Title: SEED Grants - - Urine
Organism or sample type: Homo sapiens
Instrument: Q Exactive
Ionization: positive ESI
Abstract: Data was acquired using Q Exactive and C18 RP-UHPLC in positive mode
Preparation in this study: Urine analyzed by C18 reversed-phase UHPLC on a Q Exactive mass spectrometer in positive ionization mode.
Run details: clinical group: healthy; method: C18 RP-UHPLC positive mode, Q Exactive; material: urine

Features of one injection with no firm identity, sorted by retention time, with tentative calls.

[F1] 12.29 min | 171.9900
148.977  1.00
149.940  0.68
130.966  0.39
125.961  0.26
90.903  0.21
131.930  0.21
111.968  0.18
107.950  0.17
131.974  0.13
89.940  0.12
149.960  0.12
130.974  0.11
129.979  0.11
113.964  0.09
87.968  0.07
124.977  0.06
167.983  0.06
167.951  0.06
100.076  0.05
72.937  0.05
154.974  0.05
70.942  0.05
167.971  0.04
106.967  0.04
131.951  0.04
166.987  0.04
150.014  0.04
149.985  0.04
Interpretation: Likely inorganic or metal-containing ion. Confidence 0.80.

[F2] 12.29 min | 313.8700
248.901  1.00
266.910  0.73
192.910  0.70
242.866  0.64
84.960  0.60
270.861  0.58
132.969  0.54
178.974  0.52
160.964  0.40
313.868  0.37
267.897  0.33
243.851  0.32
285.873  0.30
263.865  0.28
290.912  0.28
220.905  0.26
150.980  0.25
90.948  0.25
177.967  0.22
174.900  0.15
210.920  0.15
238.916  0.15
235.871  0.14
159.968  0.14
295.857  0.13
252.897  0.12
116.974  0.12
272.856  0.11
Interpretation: Likely inorganic or metal-containing ion. Confidence 0.80.

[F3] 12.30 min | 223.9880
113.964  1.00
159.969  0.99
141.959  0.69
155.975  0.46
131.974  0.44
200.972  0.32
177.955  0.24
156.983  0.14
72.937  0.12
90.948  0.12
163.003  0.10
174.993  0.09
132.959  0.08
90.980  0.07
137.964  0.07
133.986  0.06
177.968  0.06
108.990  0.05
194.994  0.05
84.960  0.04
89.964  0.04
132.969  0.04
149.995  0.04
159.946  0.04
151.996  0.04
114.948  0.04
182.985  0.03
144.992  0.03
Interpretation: Likely inorganic or metal-containing ion. Confidence 0.80.

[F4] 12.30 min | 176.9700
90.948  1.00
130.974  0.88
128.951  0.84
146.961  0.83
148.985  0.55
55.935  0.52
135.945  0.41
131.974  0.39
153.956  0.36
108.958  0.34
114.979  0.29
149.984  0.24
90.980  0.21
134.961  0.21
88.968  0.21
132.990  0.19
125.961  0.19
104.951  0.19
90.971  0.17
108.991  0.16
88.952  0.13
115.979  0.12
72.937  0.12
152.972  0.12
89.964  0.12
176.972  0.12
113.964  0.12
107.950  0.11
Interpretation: Likely inorganic or metal-containing ion. Confidence 0.80.

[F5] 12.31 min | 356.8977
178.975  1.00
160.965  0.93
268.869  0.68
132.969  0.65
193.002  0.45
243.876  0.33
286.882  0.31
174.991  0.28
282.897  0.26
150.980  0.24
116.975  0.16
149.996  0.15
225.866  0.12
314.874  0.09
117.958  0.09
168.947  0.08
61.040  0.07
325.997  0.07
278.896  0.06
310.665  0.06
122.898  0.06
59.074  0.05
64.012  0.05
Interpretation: Likely inorganic or metal-containing ion. Confidence 0.80.

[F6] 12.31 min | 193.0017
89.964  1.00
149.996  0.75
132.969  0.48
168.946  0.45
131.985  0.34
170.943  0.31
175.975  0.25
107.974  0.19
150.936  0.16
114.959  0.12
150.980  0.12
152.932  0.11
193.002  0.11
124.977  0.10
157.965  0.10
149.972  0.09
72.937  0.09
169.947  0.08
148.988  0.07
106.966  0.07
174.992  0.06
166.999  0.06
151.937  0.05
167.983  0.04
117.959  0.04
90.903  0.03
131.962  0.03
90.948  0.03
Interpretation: Likely inorganic or metal-containing ion. Confidence 0.80.

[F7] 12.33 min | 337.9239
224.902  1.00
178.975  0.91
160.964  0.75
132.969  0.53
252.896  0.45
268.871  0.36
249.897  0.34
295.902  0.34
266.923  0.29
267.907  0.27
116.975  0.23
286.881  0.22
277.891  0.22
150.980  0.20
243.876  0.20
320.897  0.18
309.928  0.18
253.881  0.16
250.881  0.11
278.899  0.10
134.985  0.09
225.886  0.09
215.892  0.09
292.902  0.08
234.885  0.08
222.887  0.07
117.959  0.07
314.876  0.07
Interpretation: Likely inorganic or metal-containing ion. Confidence 0.80.

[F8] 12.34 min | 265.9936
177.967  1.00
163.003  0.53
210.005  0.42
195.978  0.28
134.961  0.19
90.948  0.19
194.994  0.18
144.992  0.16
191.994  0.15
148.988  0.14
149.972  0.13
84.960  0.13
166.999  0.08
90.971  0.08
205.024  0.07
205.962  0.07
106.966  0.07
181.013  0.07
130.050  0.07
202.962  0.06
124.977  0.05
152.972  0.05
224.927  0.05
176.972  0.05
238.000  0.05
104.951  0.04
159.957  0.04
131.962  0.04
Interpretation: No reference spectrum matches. No confident formula. Losses from the precursor: C2H2O3 to 191.994.
